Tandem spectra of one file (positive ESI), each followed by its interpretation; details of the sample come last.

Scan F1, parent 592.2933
peaks = [(120.077, 0.114), (122.093, 0.127), (172.004, 0.120), (186.965, 0.170), (204.054, 0.179), (235.956, 0.123), (273.178, 0.123), (284.035, 0.148), (335.057, 0.123, "C14H16NaO6S+"), (341.157, 0.123), (380.795, 0.120), (463.165, 0.145), (469.995, 0.139), (483.263, 0.145), (488.855, 0.117), (514.239, 0.148), (532.280, 0.512), (566.497, 0.123), (572.068, 0.151), (576.319, 0.136), (583.560, 0.151), (592.295, 1.000, "precursor")]
ID: Likely formula C29H47NO8S ([M+Na]+, ion C29H47NNaO8S+). Another ion of the same compound would help confirm this. Confidence 0.80. RT = 4.0 min

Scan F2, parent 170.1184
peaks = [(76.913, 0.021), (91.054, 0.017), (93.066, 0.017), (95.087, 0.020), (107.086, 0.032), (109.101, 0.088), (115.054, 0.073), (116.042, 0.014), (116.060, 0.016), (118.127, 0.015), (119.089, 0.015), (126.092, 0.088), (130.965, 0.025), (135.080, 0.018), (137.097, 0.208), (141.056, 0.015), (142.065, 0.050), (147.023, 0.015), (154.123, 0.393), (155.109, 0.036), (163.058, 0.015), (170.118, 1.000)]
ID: The ion is C9H16NO2+. RT = 1.5 min

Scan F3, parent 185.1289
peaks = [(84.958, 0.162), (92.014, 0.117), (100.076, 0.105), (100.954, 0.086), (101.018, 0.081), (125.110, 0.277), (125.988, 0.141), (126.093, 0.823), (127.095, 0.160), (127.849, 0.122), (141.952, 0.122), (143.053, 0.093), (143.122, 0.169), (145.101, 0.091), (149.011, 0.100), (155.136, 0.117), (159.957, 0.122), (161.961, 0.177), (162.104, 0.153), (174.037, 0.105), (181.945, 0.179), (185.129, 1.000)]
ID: Likely formula C9H16N2O2 ([M+H]+, ion C9H17N2O2+). Much of the strong signal is not assigned to this ion. RT = 1.4 min

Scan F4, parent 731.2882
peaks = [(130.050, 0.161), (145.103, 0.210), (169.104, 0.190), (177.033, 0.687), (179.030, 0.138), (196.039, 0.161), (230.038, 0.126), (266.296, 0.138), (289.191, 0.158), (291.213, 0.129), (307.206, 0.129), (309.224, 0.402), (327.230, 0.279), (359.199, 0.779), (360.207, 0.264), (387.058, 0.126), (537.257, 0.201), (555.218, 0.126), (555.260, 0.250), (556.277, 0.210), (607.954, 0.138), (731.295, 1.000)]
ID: Mass differences fit C6H8O6 to 555.260. By mass alone: 130.050 C5H8NO3+. No confident formula. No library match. RT = 3.8 min

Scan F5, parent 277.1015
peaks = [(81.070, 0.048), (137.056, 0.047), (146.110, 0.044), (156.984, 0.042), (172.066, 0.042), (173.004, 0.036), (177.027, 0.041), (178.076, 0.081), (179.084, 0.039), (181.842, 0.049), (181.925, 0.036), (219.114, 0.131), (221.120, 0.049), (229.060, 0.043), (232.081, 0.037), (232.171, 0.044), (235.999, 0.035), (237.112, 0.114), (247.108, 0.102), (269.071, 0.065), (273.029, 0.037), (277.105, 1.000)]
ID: Mass differences fit CH3NO to 232.081. No confident formula. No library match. RT = 3.4 min

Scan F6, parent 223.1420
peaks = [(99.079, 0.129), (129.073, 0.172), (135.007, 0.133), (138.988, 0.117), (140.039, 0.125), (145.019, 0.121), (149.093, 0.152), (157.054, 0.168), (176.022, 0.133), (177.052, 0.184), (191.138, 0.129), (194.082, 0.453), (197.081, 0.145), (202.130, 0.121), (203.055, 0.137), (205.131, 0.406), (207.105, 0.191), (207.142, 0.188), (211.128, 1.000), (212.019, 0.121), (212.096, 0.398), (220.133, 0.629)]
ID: Best ion formula, uncertain: C10H20N2NaO2+. Another ion of the same compound would help confirm this. Much of the strong signal is not assigned to this ion. RT = 3.1 min

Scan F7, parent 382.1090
peaks = [(117.092, 0.038), (133.087, 0.035), (150.976, 0.038), (162.939, 0.034), (179.818, 0.051), (180.963, 0.035), (195.104, 0.035), (198.967, 0.060), (214.010, 0.036), (223.087, 0.034), (239.999, 0.059), (250.151, 0.041), (271.109, 0.069, "C18H16NaO+ (loss of CH5NO3S)"), (274.888, 0.042), (302.153, 1.000, "C19H21NNaO+ (loss of SO3)"), (303.157, 0.130), (320.163, 0.102), (335.066, 0.035), (354.062, 0.036), (378.035, 0.034), (379.088, 0.035), (382.111, 0.457, "precursor")]
ID: Best ion formula, uncertain: C19H21NNaO4S+. Another ion of the same compound would help confirm this. Confidence 0.71. RT = 2.9 min

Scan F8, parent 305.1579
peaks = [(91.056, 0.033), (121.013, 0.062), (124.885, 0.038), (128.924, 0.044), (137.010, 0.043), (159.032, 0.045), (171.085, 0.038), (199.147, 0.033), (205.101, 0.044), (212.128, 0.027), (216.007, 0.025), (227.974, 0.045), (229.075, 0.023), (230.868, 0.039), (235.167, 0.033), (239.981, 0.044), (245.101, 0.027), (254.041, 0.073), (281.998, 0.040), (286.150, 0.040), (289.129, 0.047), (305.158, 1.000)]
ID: The ion is C12H26NaO7+. Another ion of the same compound would help confirm this. RT = 1.7 min

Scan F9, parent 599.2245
peaks = [(85.027, 0.096, "C4H5O2+"), (180.084, 0.102), (208.063, 0.099), (222.090, 0.231, "C15H12NO+"), (239.153, 0.099), (240.118, 0.305), (283.143, 0.482), (285.187, 0.119, "C19H25O2+"), (301.115, 0.099, "C10H21O10+"), (309.139, 0.099, "C22H17N2+"), (328.182, 0.127), (330.889, 0.112), (393.000, 0.104), (401.164, 0.114, "C28H21N2O+ (loss of C2H14O10)"), (423.194, 0.683, "C24H27N2O5+ (loss of C6H8O6)"), (424.195, 0.140), (433.775, 0.107), (493.058, 0.109), (552.503, 0.117), (570.542, 0.119), (583.381, 0.122), (599.225, 1.000, "precursor")]
ID: Best ion formula, uncertain: C30H35N2O11+. Confidence 0.56. RT = 3.0 min

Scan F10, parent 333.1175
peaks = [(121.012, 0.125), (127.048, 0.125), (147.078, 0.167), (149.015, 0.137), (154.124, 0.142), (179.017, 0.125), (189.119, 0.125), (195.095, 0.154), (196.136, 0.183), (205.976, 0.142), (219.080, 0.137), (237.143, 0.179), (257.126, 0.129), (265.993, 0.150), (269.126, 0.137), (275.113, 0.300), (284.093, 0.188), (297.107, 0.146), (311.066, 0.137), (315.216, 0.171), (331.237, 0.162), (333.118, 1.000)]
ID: Best ion formula, uncertain: C12H22NaO9+. This scan alone may not settle the call. Much of the strong signal is not assigned to this ion. RT = 1.8 min

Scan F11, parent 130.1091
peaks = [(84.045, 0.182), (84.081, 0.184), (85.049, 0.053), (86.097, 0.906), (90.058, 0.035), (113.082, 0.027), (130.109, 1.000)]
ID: Likely formula C4H11N5 ([M+H]+, ion C4H12N5+). RT = 0.3 min

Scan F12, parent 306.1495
peaks = [(88.038, 0.132), (165.051, 0.076), (177.161, 0.085), (178.134, 0.072), (189.076, 0.083), (191.084, 0.293), (192.085, 0.074), (195.870, 0.089), (198.111, 0.130), (202.079, 0.072), (204.098, 0.085), (205.098, 0.109), (210.085, 0.072), (214.924, 0.078), (215.088, 0.331, "C17H11+ (loss of C3H9NO2)"), (216.094, 0.542), (217.093, 0.231), (231.119, 1.000, "C18H15+ (loss of C2H5NO2)"), (232.117, 0.176), (249.058, 0.101), (262.161, 0.267, "C19H20N+ (loss of CO2)"), (267.033, 0.081)]
ID: Best ion formula, uncertain: C20H20NO2+. Confidence 0.55. RT = 3.9 min

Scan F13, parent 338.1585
peaks = [(81.927, 0.014), (90.948, 0.009), (142.064, 0.012, "C8H9NNa+ (loss of C7H16O6)"), (150.002, 0.008, "CH5NNaO6+ (loss of C14H20)"), (156.008, 0.008), (185.045, 0.018, "C8H9O5+ (loss of C7H16NNaO)"), (193.137, 0.015), (215.024, 0.010), (218.934, 0.011), (224.832, 0.008), (234.047, 0.014), (235.034, 0.009), (238.044, 0.008), (240.087, 0.010), (248.130, 0.107, "C14H18NO3+ (loss of CH7NaO3)"), (249.106, 0.013), (249.131, 0.021), (281.878, 0.009), (303.153, 0.011), (320.145, 0.028), (336.087, 0.009), (338.158, 1.000, "precursor")]
ID: Likely formula C15H25NO6 ([M+Na]+, ion C15H25NNaO6+). Another ion of the same compound would help confirm this. Confidence 0.81. RT = 2.5 min

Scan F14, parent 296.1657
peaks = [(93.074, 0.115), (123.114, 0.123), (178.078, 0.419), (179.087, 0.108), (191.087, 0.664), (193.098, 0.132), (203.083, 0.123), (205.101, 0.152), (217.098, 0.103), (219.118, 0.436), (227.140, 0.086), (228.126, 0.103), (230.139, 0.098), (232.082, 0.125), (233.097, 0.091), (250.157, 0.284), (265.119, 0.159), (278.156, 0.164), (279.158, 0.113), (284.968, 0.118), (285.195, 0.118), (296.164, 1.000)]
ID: The ion is C19H22NO2+. RT = 2.2 min

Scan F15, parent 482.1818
peaks = [(88.040, 0.131, "C3H6NO2+"), (114.055, 0.035), (153.068, 0.057), (191.088, 0.120), (203.091, 0.042, "C9H15O5+"), (205.100, 0.041), (215.085, 0.290, "C17H11+"), (216.093, 0.370), (217.100, 0.092), (219.120, 0.181), (229.101, 0.042, "C18H13+"), (231.118, 1.000, "C18H15+"), (232.121, 0.159), (262.159, 0.264, "C19H20N+"), (289.137, 0.034), (306.149, 0.529, "C20H20NO2+ (loss of C6H8O6)"), (307.156, 0.092, "C17H23O5+ (loss of C9H5NO3)"), (308.156, 0.046)]
ID: Best ion formula, uncertain: C26H28NO8+. Another ion of the same compound would help confirm this. Confidence 0.60. RT = 3.9 min

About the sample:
Source: Homo sapiens
Mass spectrometer: maXis 4G
Preparation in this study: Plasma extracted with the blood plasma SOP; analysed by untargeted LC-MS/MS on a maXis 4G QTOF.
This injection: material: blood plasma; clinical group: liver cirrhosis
Data set: Nobel twin study blood plasma
